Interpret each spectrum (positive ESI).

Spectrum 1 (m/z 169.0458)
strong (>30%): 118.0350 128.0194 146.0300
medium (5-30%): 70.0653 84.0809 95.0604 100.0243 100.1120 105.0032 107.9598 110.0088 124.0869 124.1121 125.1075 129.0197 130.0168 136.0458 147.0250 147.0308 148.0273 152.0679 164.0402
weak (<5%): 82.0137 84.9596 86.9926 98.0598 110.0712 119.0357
Formula: undetermined. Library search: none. Retention time: 0.2 min.

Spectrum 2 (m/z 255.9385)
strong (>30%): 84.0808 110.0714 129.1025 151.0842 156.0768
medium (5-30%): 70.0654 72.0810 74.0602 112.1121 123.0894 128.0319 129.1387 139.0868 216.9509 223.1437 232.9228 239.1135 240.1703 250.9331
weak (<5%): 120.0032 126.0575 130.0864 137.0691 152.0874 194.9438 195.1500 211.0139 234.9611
Formula: undetermined. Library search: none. Retention time: 0.2 min.

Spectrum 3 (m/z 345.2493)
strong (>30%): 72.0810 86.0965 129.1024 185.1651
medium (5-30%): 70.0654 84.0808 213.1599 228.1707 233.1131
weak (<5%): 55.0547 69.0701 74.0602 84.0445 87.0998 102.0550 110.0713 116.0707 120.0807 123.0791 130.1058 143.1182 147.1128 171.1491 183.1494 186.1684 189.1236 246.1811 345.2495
Main product ions: 129.1024 C6H13N2O+, 86.0965 C5H12N+. Tentatively Lys-Val-Val, CC(C)C(NC(=O)C(NC(=O)C(N)CCCCN)C(C)C)C(=O)O or a related isomer (C16H32N4O4, [M+H]+). Likely class: Polypeptides. Retention time: 0.5 min.
Candidates for C16H32N4O4 [M+H]+, with the chance of each: Lys-Val-Val, CC(C)C(NC(=O)C(NC(=O)C(N)CCCCN)C(C)C)C(=O)O, p=0.44; not listed, p=0.56

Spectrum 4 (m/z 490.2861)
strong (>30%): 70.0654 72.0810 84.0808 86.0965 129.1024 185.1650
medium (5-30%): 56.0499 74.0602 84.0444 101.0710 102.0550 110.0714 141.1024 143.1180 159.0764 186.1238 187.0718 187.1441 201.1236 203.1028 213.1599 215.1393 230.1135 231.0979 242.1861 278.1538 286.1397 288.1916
C21H40N5O8+; most likely C21H39N5O8 as [M+H]+. No structure assigned. Retention time: 0.6 min.

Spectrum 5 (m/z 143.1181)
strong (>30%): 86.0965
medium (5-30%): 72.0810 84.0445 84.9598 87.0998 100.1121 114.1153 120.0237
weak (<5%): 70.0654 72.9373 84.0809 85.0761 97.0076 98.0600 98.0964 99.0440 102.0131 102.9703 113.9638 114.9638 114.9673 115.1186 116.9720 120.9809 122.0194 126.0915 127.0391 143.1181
Neutral losses: HNCO to 100.1121. C7H15N2O+; most likely C7H14N2O as [M+H]+. No structure assigned. Likely class: Carboxylic acids and derivatives. A better scan would help confirm this. Retention time: 0.6 min.

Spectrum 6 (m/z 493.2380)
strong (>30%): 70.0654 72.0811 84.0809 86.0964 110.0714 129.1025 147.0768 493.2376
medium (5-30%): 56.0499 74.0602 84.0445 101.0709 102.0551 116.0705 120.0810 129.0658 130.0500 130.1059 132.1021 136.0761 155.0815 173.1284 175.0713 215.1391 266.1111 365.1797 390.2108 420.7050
C20H34N6NaO7+; most likely C20H34N6O7 as [M+Na]+. No structure assigned. Likely class: Polypeptides. A better scan would help confirm this. Retention time: 0.6 min.

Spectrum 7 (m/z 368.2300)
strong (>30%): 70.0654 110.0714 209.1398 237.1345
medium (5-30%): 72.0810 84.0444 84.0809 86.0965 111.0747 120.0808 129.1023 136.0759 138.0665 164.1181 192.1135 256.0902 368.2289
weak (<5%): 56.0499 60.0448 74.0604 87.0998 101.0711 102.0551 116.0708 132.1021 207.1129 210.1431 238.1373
C17H30N5O4+; most likely C17H29N5O4 as [M+H]+. No structure assigned. Retention time: 0.7 min.
Candidates for C17H29N5O4 [M+H]+, with the chance of each: CCC(C)C(NC(=O)C(NC(=O)C(N)Cc1cnc[nH]1)C(C)C)C(=O)O, p=0.17; CC(C)CC(NC(=O)C(NC(=O)C(N)Cc1cnc[nH]1)C(C)C)C(=O)O, p=0.06; not listed, p=0.77

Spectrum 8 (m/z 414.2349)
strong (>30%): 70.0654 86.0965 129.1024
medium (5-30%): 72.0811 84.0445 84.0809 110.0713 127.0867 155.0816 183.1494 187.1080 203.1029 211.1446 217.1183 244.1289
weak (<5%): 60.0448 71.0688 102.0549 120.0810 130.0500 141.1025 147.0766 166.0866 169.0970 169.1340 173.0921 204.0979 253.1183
C18H32N5O6+; most likely C18H31N5O6 as [M+H]+. No structure assigned. Retention time: 0.8 min.

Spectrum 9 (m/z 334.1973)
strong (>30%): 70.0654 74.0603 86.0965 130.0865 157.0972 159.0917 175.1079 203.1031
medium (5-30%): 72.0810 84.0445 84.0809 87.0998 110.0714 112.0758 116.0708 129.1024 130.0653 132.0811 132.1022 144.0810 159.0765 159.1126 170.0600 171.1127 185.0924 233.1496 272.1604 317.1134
Tentatively Thr-Thr-Leu, CC(C)CC(NC(=O)C(NC(=O)C(N)C(C)O)C(C)O)C(=O)O or a related isomer (C14H27N3O6, [M+H]+). Retention time: 1.0 min.
Candidates for C14H27N3O6 [M+H]+, with the chance of each: Thr-Thr-Leu, CC(C)CC(NC(=O)C(NC(=O)C(N)C(C)O)C(C)O)C(=O)O, p=0.19; Thr-Thr-Ile, CCC(C)C(NC(=O)C(NC(=O)C(N)C(C)O)C(C)O)C(=O)O, p=0.07; not listed, p=0.74

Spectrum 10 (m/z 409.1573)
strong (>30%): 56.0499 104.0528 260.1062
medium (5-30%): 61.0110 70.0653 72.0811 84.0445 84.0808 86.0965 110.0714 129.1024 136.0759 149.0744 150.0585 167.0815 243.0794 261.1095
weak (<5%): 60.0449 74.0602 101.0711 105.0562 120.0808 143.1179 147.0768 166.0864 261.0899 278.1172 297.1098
Tentatively Met-Gln-Met, CSCCC(N)C(=O)NC(CCC(N)=O)C(=O)NC(CCSC)C(=O)O or a related isomer (C15H28N4O5S2, [M+H]+). Likely class: Polypeptides. Retention time: 1.8 min.
Candidates for C15H28N4O5S2 [M+H]+, with the chance of each: Met-Gln-Met, CSCCC(N)C(=O)NC(CCC(N)=O)C(=O)NC(CCSC)C(=O)O, p=0.54; not listed, p=0.46

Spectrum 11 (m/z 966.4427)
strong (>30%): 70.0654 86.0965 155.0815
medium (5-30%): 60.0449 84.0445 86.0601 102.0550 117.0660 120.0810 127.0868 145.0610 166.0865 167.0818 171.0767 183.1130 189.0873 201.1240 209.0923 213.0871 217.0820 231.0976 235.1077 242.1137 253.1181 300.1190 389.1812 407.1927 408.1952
Low-mass fragments fit 155.0815 C7H11N2O2+, 86.0965 C5H12N+, 70.0654 C4H8N+. Often a marker: 86.0965 (leucine or isoleucine immonium), 70.0654 (proline immonium); isomers are possible. Formula: undetermined. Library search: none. Retention time: 2.6 min.

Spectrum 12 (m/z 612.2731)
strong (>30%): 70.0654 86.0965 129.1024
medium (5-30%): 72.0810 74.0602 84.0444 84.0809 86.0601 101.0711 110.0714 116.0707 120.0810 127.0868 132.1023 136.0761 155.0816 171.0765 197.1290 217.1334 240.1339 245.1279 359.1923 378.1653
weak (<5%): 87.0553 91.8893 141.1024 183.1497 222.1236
Low-mass fragments fit 129.1024 C6H13N2O+, 86.0965 C5H12N+, 70.0654 C4H8N+. Often a marker: 86.0965 (leucine or isoleucine immonium), 70.0654 (proline immonium); isomers are possible. Formula: undetermined. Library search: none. Retention time: 2.6 min.

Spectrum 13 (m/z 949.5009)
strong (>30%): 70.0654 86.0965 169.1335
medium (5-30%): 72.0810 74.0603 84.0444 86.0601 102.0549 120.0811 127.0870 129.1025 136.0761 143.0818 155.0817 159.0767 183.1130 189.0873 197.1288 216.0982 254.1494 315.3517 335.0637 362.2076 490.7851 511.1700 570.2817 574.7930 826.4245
Low-mass fragments fit 169.1335 C9H17N2O+, 86.0965 C5H12N+, 70.0654 C4H8N+. Often a marker: 86.0965 (leucine or isoleucine immonium), 70.0654 (proline immonium); isomers are possible. Formula: undetermined. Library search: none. Retention time: 2.9 min.

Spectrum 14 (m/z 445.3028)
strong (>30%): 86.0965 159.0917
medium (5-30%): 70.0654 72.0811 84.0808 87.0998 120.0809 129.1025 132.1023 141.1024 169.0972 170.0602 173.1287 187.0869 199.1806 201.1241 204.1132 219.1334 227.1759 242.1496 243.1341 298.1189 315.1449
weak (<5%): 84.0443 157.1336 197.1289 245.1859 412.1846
C21H41N4O6+; most likely C21H40N4O6 as [M+H]+. No structure assigned. A better scan would help confirm this. Retention time: 2.9 min.

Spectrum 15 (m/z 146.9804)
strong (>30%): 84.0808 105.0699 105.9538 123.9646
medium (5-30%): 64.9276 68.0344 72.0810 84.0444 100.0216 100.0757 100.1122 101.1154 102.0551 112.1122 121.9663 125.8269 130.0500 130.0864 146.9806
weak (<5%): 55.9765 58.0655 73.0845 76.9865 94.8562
Reads as inorganic or metal-containing ion. A better scan would help confirm this. Retention time: 4.5 min.

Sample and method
Sample origin: Enterococcus faecalis
Acquired on: Q Exactive
Study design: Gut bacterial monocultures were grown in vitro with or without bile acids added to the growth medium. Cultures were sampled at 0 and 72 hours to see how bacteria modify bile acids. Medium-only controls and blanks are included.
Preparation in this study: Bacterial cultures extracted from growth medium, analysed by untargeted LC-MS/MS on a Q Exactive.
Time: 72 h
Strain: G000007785 | Enterococcus faecalis SF19
Material: bacterial culture
Treatment: no bile acids (control)
Study: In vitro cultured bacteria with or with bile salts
